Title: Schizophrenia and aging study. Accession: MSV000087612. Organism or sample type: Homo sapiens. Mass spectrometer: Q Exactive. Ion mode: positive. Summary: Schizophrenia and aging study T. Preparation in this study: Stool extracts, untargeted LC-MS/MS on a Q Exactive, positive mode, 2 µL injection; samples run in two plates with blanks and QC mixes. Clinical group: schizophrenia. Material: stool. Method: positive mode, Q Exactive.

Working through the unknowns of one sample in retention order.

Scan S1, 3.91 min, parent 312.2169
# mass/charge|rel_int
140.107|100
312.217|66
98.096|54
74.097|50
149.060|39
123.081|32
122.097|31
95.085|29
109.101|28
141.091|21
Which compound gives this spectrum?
Tentatively the lipid CAR 10:2 (C17H29NO4, [M+H]+). This scan alone may not settle the call.
Peak formulas, by exact mass: 74.097 C4H12N+; 95.085 C7H11+; 98.096 C6H12N+; 109.101 C8H13+; 122.097 C8H12N+; 123.081 C8H11O+; 140.107 C8H14NO+; 141.091 C8H13O2+; 149.060 C9H9O2+; 312.217 precursor

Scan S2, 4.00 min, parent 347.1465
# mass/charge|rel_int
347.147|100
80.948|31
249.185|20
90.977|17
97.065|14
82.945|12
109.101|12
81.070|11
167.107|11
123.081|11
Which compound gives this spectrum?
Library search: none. No confident formula. Small ions: 167.107 C10H15O2+, 123.081 C8H11O+, 109.101 C8H13+, 97.065 C6H9O+, 81.070 C6H9+.

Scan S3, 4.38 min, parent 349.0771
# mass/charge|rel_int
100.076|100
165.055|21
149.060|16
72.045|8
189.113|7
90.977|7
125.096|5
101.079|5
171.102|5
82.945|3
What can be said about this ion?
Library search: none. Candidate ion formulas, none certain: C10H19N2NaO8P+ 0.13. Small ions: 125.096 C8H13O+, 100.076 C5H10NO+, 72.045 C3H6NO+.

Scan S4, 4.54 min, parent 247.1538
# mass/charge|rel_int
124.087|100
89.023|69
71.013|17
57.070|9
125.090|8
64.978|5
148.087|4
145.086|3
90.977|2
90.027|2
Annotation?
Composition C12H23O5+; not identified further.

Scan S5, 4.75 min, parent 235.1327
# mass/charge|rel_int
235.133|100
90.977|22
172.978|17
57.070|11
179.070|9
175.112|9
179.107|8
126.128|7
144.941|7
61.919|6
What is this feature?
Tentative composition C14H19O3+.

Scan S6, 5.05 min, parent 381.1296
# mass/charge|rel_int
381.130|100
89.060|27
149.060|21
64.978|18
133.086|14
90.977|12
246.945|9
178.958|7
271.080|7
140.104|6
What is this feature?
Tentative composition C20H22NaO6+. This ion alone may not settle the call.

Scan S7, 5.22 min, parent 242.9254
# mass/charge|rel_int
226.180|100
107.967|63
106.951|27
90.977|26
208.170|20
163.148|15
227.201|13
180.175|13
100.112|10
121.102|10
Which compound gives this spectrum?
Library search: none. No confident formula.

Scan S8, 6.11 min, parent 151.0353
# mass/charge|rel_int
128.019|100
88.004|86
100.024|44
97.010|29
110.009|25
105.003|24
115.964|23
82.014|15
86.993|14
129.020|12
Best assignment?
Reads as magnesium adduct ion (MgC5H7N2O2+). This scan alone may not settle the call.

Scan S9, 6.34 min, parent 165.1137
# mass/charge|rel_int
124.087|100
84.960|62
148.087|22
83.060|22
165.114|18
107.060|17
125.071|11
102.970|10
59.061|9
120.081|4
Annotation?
Composition C8H13N4+; not identified further. This scan alone may not settle the call.
Peak formulas, by exact mass: 59.061 C2H7N2+; 83.060 C4H7N2+ (C4H6N2 lost); 107.060 C6H7N2+ (C2H6N2 lost); 124.087 C6H10N3+ (C2H3N lost); 148.087 C8H10N3+ (NH3 lost); 165.114 precursor

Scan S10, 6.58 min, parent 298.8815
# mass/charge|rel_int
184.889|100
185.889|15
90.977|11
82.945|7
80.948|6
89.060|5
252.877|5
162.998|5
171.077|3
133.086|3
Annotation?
Likely inorganic or metal-containing ion.

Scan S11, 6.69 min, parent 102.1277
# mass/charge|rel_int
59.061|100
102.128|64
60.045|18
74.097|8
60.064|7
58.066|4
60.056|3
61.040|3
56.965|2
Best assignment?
Composition C6H16N+; not identified further. Much of the strong signal is not assigned to this ion.

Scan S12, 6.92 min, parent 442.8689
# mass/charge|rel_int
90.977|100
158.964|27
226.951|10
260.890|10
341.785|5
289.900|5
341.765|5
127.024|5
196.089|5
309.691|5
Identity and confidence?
Likely inorganic or metal-containing ion.

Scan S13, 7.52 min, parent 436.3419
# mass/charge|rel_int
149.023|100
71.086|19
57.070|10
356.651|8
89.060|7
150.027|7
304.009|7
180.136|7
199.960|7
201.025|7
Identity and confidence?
Likely Diisononyl phthalate, CC(C)CCCCCCOC(=O)c1ccccc1C(=O)OCCCCCCC(C)C or a close isomer (C26H42O4, [M+NH4]+).
Candidates for C26H42O4 [M+NH4]+, with the chance of each: Diisononyl phthalate, CC(C)CCCCCCOC(=O)c1ccccc1C(=O)OCCCCCCC(C)C (0.78); Bis(3,5,5-trimethylhexyl) phthalate, CC(CCOC(=O)c1ccccc1C(=O)OCCC(C)CC(C)(C)C)CC(C)(C)C (0.06); Dinonyl phthalate, CCCCCCCCCOC(=O)c1ccccc1C(=O)OCCCCCCCCC (0.04); none of these (0.12)
Peak formulas, by exact mass: 57.070 C4H9+; 71.086 C5H11+; 149.023 C8H5O3+

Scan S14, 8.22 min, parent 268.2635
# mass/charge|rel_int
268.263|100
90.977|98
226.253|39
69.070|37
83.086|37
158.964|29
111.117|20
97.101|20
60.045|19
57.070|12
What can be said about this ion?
Tentative composition C17H34NO+.
Candidates for C17H33NO [M+H]+, with the chance of each: N-[(E)-pentadec-2-enyl]acetamide, CCCCCCCCCCCCC=CCNC(C)=O (0.23); none of these (0.77)
Peak formulas, by exact mass: 57.070 C4H9+; 60.045 C2H6NO+; 69.070 C5H9+; 83.086 C6H11+; 97.101 C7H13+; 111.117 C8H15+; 226.253 C15H32N+ (C2H2O lost); 268.263 precursor

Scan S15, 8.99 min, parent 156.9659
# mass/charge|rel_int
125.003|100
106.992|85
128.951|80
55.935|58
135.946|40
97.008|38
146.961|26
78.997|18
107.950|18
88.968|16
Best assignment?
Likely inorganic or metal-containing ion.
